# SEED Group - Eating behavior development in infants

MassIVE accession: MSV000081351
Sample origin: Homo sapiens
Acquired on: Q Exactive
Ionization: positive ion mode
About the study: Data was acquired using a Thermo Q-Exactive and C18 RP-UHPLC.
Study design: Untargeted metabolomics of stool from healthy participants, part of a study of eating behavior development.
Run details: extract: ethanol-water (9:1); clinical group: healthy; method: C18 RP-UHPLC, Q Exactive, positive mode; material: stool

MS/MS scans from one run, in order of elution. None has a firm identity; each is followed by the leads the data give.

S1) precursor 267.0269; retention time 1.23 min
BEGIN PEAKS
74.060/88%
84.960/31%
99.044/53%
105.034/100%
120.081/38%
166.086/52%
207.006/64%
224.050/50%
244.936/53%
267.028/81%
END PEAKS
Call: Neutral losses: C2H4O2 to 207.006. By mass alone: 99.044 C5H7O2+, 74.060 C3H8NO+. No confident formula. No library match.

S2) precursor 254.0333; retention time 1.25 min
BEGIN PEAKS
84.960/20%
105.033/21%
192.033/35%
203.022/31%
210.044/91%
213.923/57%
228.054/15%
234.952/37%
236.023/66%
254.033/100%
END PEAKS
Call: Neutral losses: H2O to 236.023, CO2 to 210.044. No confident formula. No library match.

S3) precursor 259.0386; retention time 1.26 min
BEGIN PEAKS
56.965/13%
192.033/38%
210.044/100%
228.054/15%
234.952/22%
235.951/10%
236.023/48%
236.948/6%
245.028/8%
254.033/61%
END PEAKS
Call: Likely metal adduct ion.

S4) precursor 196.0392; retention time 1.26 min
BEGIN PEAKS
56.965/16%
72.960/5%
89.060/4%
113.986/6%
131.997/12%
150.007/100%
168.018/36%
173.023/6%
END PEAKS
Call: Reads as calcium adduct ion (CaC6H10N3O2+).

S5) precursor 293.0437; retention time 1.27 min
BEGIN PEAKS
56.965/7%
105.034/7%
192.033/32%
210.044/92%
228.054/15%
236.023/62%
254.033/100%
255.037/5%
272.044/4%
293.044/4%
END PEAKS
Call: Reads as calcium adduct ion (CaC11H13N2O5+).

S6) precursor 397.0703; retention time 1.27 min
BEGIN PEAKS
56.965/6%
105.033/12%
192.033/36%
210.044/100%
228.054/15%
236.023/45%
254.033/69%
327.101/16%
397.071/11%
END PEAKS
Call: Tentative formulas, best first: C16H17N2O8S+ (score 0.37, explains 83%). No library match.

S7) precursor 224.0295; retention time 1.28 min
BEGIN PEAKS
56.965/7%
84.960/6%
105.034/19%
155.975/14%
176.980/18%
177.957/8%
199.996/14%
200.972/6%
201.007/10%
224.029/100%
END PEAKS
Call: No confident formula. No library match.

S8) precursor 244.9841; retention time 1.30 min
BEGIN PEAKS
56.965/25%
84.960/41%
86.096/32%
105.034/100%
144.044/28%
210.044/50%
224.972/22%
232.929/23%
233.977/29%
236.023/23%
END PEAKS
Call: No confident formula. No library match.

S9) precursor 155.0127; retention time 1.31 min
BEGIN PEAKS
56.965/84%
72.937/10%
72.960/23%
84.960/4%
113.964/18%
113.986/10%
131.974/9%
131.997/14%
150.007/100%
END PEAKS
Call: Reads as calcium adduct ion (CaC4H7N2O2+).

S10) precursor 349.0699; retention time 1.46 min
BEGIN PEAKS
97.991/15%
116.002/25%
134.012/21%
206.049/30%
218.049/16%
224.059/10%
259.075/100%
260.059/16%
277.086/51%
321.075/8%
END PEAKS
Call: Reads as calcium adduct ion (CaC14H17N2O6+).

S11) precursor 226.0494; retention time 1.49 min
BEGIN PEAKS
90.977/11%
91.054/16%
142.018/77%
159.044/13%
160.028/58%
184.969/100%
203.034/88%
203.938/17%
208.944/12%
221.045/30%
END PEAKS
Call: Reads as calcium adduct ion (CaC7H12N3O3+).

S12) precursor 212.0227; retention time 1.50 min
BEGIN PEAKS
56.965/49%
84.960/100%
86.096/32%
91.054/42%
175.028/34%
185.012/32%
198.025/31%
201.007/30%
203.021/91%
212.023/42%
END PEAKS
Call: Reads as calcium adduct ion (CaC7H10NO4+).

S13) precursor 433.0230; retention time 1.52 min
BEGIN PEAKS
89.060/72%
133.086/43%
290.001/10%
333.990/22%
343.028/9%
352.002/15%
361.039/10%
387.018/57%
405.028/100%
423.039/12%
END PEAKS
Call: Neutral losses: CO to 405.028, CH2O2 to 387.018. By mass alone: 89.060 C4H9O2+. Possible markers: 89.060 (polyethylene glycol unit). Tentative formulas, best first: C15H18BrN2O8+ (score 0.23, explains 77%). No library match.

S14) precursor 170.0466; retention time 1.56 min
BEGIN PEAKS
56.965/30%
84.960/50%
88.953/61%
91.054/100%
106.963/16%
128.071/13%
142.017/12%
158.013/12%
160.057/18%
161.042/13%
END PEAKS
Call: By mass alone: 91.054 C7H7+. Possible markers: 91.054 (benzyl or tropylium). No confident formula. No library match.

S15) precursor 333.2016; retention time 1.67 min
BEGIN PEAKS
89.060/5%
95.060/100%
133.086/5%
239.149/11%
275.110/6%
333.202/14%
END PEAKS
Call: Ion formula probably C15H29N2O6+. This ion alone may not settle the call.
Assigned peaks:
89.060 C4H9O2+
95.060 C5H7N2+
239.149 C10H23O6+ (loss of C5H6N2)
333.202 precursor
